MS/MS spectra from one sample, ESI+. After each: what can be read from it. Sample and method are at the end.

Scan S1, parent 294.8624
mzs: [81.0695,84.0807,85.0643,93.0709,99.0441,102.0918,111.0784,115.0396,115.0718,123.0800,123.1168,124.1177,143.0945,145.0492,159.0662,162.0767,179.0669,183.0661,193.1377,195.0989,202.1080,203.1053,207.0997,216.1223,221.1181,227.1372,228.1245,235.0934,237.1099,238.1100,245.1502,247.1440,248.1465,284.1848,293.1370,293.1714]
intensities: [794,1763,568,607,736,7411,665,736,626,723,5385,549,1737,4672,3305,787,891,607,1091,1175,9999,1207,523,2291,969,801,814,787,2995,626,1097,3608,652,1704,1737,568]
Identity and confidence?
Fragments with one fitting formula: 93.0709 C7H9+, 84.0807 C5H10N+, 81.0695 C6H9+. Formula: undetermined. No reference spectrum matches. Retention 2.7 min.

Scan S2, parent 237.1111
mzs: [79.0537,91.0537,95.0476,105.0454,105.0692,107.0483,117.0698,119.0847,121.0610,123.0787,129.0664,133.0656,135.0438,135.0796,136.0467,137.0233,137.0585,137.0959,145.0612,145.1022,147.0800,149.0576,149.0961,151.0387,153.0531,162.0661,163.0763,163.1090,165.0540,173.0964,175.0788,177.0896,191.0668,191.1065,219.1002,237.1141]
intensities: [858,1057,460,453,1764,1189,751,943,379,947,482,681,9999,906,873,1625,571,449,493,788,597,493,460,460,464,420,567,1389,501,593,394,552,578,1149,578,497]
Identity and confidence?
C13H17O4+; most likely C13H16O4 as [M+H]+. No structure assigned. Confidence 0.74. Retention 2.9 min.
Annotated peaks: 219.1002: C13H15O3+ loss of H2O; 191.1065: C12H15O2+ loss of CH2O2; 177.0896: C11H13O2+ loss of C2H4O2; 173.0964: C12H13O+ loss of CH2O2 + H2O; 165.0540: C9H9O3+ loss of C4H8O; 163.0763: C10H11O2+ loss of C3H6O2; 153.0531: C8H9O3+ loss of C5H8O; 151.0387: C8H7O3+ loss of C5H10O; 149.0961: C10H13O+ loss of C3H4O3; 147.0800: C10H11O+ loss of C3H6O3; 137.0959: C9H13O+; 137.0233: C7H5O3+; 135.0796: C9H11O+; 135.0438: C8H7O2+; 133.0656: C9H9O+; 119.0847: C9H11+; 117.0698: C9H9+; 107.0483: C7H7O+; 105.0692: C8H9+; 95.0476: C6H7O+; 91.0537: C7H7+; 79.0537: C6H7+

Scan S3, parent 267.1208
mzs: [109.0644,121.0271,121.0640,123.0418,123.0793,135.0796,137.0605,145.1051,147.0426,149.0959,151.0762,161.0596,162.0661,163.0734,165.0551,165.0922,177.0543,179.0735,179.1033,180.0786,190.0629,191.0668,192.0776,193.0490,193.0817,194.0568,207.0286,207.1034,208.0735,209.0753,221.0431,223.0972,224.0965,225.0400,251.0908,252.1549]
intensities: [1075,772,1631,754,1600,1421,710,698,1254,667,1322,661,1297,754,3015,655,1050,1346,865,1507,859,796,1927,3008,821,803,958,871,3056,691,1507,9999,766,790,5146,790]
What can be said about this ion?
Ion formula probably C12H20NaO5+. The call may need more than this one scan. Retention 2.9 min.

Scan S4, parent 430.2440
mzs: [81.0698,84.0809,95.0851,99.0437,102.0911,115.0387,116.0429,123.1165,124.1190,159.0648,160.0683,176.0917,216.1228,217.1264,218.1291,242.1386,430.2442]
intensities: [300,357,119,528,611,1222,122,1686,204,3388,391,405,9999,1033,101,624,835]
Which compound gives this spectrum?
[M+H]+ of C21H35NO8, probably COC(=O)CCC(=O)OCCN1C(C)(C)CC(OC(=O)CCC(=O)OC)CC1(C)C. Likely class: Carboxylic acids and derivatives. Confidence 0.78. Retention 3.0 min.
Ranked candidates for C21H35NO8 [M+H]+: COC(=O)CCC(=O)OCCN1C(C)(C)CC(OC(=O)CCC(=O)OC)CC1(C)C: 0.78; other: 0.22
Annotated peaks: 430.2442: C21H36NO8+ (precursor); 242.1386: C12H20NO4+; 216.1228: C10H18NO4+; 176.0917: C7H14NO4+; 159.0648: C7H11O4+ from *CCOC(=O)CCC(=O)OC; 123.1165: C9H15+; 115.0387: C5H7O3+ from *C(=O)CCC(=O)OC; 102.0911: C5H12NO+; 99.0437: C5H7O2+

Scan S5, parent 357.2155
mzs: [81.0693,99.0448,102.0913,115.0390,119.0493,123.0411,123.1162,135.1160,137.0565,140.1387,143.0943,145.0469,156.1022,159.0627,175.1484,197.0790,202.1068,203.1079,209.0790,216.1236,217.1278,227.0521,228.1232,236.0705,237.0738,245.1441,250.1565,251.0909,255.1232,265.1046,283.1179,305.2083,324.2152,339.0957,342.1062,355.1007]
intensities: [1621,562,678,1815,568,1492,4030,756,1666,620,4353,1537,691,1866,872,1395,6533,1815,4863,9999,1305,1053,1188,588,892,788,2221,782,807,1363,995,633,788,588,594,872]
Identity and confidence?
Likely magnesium adduct ion: MgC17H34N2O2Cl+. Confidence 0.51. Retention 3.0 min.

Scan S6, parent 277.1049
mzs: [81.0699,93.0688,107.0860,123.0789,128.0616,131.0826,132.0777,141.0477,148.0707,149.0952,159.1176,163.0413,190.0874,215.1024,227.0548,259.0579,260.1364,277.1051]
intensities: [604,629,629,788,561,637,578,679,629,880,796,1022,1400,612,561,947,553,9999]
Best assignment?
Ion formula C15H17O5+; adduct and structure open. A better scan would help confirm this. Retention 3.1 min.

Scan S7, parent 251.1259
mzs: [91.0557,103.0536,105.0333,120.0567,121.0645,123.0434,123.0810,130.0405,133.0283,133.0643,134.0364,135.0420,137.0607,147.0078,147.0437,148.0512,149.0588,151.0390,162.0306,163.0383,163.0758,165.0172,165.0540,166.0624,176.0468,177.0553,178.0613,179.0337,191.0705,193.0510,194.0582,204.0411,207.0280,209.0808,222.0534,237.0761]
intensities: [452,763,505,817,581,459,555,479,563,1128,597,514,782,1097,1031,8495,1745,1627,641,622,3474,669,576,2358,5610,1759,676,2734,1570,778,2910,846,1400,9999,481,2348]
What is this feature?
Ion formula probably C14H19O4+. A better scan would help confirm this. Confidence 0.74. Retention 3.1 min.
Annotated peaks: 191.0705: C11H11O3+ loss of C3H8O; 179.0337: C9H7O4+ loss of C5H12; 177.0553: C10H9O3+ loss of C4H10O; 165.0540: C9H9O3+ loss of C5H10O; 165.0172: C8H5O4+ loss of C6H14; 163.0758: C10H11O2+ loss of C4H8O2; 163.0383: C9H7O3+ loss of C5H12O; 151.0390: C8H7O3+; 149.0588: C9H9O2+; 147.0437: C9H7O2+; 133.0643: C9H9O+; 133.0283: C8H5O2+; 121.0645: C8H9O+; 105.0333: C7H5O+; 103.0536: C8H7+

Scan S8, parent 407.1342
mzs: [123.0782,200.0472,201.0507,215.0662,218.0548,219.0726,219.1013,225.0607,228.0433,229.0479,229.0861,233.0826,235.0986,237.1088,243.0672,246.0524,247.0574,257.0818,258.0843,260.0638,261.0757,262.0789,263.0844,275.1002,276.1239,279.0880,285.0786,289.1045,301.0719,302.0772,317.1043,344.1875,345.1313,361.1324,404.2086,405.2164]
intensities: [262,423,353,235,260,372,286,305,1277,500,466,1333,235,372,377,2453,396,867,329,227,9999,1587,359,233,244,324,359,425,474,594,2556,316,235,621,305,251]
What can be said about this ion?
C20H23O9+; most likely C20H22O9 as [M+H]+. No structure assigned. Confidence 0.82. Retention 3.4 min.
Annotated peaks: 301.0719: C16H13O6+; 289.1045: C16H17O5+; 261.0757: C14H13O5+; 257.0818: C15H13O4+; 229.0861: C14H13O3+

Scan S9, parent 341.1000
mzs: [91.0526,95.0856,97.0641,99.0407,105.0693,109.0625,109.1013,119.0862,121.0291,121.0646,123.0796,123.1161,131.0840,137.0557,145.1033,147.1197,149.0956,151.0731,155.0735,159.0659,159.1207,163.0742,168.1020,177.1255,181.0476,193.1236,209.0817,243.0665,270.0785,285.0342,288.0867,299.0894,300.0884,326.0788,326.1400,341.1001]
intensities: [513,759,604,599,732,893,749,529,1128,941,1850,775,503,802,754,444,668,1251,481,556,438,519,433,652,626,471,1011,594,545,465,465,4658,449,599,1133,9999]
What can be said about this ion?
Ion formula probably C17H18NaO6+. Confidence 0.57. Retention 3.6 min.
Annotated peaks: 341.1001: C17H18NaO6+ (precursor); 299.0894: C15H16NaO5+ loss of C2H2O; 285.0342: C13H10NaO6+ loss of C4H8; 243.0665: C14H11O4+ loss of C3H7NaO2; 181.0476: C7H10NaO4+; 163.0742: C10H11O2+; 159.0659: C7H11O4+; 151.0731: C7H12NaO2+; 149.0956: C10H13O+; 123.1161: C9H15+; 121.0646: C8H9O+; 121.0291: C7H5O2+; 119.0862: C9H11+; 109.1013: C8H13+; 109.0625: C5H10NaO+; 105.0693: C8H9+; 99.0407: C3H8NaO2+; 97.0641: C6H9O+; 95.0856: C7H11+

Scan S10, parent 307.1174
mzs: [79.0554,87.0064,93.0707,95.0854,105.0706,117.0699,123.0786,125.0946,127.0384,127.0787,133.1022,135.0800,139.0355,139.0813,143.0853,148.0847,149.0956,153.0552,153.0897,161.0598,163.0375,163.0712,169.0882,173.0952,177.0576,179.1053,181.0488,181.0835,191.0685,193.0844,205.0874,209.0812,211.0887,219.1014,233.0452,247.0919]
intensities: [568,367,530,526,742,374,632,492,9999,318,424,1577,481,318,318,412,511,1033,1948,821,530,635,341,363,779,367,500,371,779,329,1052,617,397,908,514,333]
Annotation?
Ion formula probably C16H19O6+. Confidence 0.61. Retention 3.6 min.
Annotated peaks: 233.0452: C12H9O5+ loss of C4H10O; 219.1014: C13H15O3+ loss of C3H4O3; 191.0685: C11H11O3+; 181.0488: C9H9O4+; 163.0375: C9H7O3+; 161.0598: C10H9O2+; 153.0897: C9H13O2+; 153.0552: C8H9O3+; 149.0956: C10H13O+; 135.0800: C9H11O+; 133.1022: C10H13+; 127.0384: C6H7O3+; 125.0946: C8H13O+; 105.0706: C8H9+; 95.0854: C7H11+; 93.0707: C7H9+; 79.0554: C6H7+

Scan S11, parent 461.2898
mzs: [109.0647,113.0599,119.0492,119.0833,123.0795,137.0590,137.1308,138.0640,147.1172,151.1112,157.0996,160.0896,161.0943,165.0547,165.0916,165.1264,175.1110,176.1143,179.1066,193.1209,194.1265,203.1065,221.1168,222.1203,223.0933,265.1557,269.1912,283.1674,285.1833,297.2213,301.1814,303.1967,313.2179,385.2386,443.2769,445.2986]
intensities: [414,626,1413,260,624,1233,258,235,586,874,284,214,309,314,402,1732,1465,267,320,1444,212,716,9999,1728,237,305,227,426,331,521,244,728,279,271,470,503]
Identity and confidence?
Ion formula probably C27H41O6+. Confidence 0.78. Retention 3.6 min.
Annotated peaks: 443.2769: C27H39O5+ loss of H2O; 303.1967: C19H27O3+; 297.2213: C21H29O+; 283.1674: C19H23O2+; 221.1168: C13H17O3+; 203.1065: C13H15O2+; 193.1209: C12H17O2+; 175.1110: C12H15O+; 165.1264: C11H17O+; 165.0916: C10H13O2+; 151.1112: C10H15O+; 147.1172: C11H15+; 119.0492: C8H7O+; 113.0599: C6H9O2+; 109.0647: C7H9O+

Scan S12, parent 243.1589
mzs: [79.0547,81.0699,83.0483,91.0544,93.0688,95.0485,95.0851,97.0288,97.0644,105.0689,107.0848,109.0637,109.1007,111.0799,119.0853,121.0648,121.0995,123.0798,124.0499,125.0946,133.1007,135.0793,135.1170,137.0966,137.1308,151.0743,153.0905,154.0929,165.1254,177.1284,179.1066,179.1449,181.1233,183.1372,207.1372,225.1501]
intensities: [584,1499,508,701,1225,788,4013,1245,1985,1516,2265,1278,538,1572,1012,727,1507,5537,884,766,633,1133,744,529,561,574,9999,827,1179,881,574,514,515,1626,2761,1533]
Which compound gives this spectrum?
C13H23O4+; most likely C13H22O4 as [M+H]+. No structure assigned. Confidence 0.84. Retention 3.6 min.
Annotated peaks: 207.1372: C13H19O2+ loss of 2 H2O; 183.1372: C11H19O2+ loss of C2H4O2; 181.1233: C11H17O2+ loss of C2H6O2; 179.1066: C11H15O2+ loss of C2H8O2; 177.1284: C12H17O+ loss of CH6O3; 153.0905: C9H13O2+ loss of C4H10O2; 137.0966: C9H13O+; 135.1170: C10H15+; 133.1007: C10H13+; 125.0946: C8H13O+; 121.0648: C8H9O+; 119.0853: C9H11+; 111.0799: C7H11O+; 109.1007: C8H13+; 109.0637: C7H9O+; 107.0848: C8H11+; 105.0689: C8H9+; 97.0644: C6H9O+; 97.0288: C5H5O2+; 95.0851: C7H11+; 95.0485: C6H7O+; 93.0688: C7H9+; 91.0544: C7H7+; 83.0483: C5H7O+; 81.0699: C6H9+; 79.0547: C6H7+

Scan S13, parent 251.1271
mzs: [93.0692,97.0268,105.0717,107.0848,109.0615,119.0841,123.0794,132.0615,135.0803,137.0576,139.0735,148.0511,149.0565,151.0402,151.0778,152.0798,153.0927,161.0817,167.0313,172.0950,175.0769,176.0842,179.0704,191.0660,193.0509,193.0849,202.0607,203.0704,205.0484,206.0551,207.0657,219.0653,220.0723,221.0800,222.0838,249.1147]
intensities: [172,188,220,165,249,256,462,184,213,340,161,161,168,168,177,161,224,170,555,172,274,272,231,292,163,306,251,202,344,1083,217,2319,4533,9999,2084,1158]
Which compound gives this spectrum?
Ion formula probably C14H19O4+. A better scan would help confirm this. Retention 3.8 min.

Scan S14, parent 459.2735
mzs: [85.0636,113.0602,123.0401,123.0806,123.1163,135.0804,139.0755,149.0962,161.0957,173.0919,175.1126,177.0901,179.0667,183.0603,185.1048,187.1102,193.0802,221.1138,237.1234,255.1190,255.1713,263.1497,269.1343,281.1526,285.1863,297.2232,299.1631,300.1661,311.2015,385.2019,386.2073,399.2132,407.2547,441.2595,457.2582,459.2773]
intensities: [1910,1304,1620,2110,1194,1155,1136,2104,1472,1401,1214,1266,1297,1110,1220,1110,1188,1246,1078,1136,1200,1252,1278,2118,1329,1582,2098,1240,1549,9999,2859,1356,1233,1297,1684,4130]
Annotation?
Ion formula probably C27H39O6+. Confidence 0.59. Retention 3.9 min.
Annotated peaks: 459.2773: C27H39O6+ (precursor); 441.2595: C27H37O5+ loss of H2O; 399.2132: C24H31O5+ loss of C3H8O; 385.2019: C23H29O5+ loss of C4H10O; 311.2015: C21H27O2+; 299.1631: C19H23O3+; 285.1863: C19H25O2+; 281.1526: C19H21O2+; 263.1497: C12H23O6+; 187.1102: C13H15O+; 177.0901: C11H13O2+; 175.1126: C12H15O+; 161.0957: C11H13O+; 149.0962: C10H13O+; 139.0755: C8H11O2+; 135.0804: C9H11O+; 123.1163: C9H15+; 113.0602: C6H9O2+; 85.0636: C5H9O+

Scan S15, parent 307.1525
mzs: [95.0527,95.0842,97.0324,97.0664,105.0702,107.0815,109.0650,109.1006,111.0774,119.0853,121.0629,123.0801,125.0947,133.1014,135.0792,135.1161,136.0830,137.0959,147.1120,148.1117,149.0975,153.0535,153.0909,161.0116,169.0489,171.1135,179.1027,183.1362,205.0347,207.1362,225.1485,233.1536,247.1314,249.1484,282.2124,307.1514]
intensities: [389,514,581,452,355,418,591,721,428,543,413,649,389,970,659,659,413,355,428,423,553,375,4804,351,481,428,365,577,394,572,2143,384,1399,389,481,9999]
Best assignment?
C15H24NaO5+; most likely C15H24O5 as [M+Na]+. No structure assigned. Another ion of the same compound would help confirm this. Confidence 0.78. Retention 3.9 min.
Annotated peaks: 307.1514: C15H24NaO5+ (precursor); 249.1484: C15H21O3+ loss of H3NaO2; 233.1536: C15H21O2+ loss of H3NaO3; 225.1485: C13H21O3+ loss of C2H3NaO2; 179.1027: C9H16NaO2+; 169.0489: C8H9O4+; 153.0909: C9H13O2+; 153.0535: C8H9O3+; 137.0959: C9H13O+; 135.1161: C10H15+; 135.0792: C9H11O+; 133.1014: C10H13+; 121.0629: C6H10NaO+; 119.0853: C9H11+; 111.0774: C5H12NaO+; 109.1006: C8H13+; 109.0650: C7H9O+; 105.0702: C8H9+

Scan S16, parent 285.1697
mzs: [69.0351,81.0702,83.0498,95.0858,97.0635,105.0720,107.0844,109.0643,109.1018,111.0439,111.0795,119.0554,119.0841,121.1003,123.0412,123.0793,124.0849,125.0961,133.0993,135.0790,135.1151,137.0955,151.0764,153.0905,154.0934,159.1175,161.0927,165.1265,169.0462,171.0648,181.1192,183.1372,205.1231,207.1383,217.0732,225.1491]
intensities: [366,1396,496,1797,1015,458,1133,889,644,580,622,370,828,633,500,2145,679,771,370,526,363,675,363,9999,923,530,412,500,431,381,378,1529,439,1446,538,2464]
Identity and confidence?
C15H25O5+; most likely C15H24O5 as [M+H]+. No structure assigned. Confidence 0.84. Retention 4.0 min.
Annotated peaks: 225.1491: C13H21O3+ loss of C2H4O2; 207.1383: C13H19O2+ loss of C2H6O3; 205.1231: C13H17O2+ loss of C2H8O3; 183.1372: C11H19O2+; 165.1265: C11H17O+; 159.1175: C12H15+; 153.0905: C9H13O2+; 137.0955: C9H13O+; 135.0790: C9H11O+; 125.0961: C8H13O+; 121.1003: C9H13+; 119.0841: C9H11+; 111.0795: C7H11O+; 111.0439: C6H7O2+; 109.1018: C8H13+; 109.0643: C7H9O+; 107.0844: C8H11+; 97.0635: C6H9O+; 95.0858: C7H11+; 83.0498: C5H7O+; 81.0702: C6H9+

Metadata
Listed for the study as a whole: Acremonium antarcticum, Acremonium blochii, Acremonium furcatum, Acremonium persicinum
MS platform: impact HD
Preparation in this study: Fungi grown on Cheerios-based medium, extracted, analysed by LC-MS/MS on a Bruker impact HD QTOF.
Medium: Cheerios-based medium
Method: LC-MS/MS, Bruker impact HD
Data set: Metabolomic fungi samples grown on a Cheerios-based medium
Keywords: Metabolomic, fungi, Microbes, Cheerios
Accession: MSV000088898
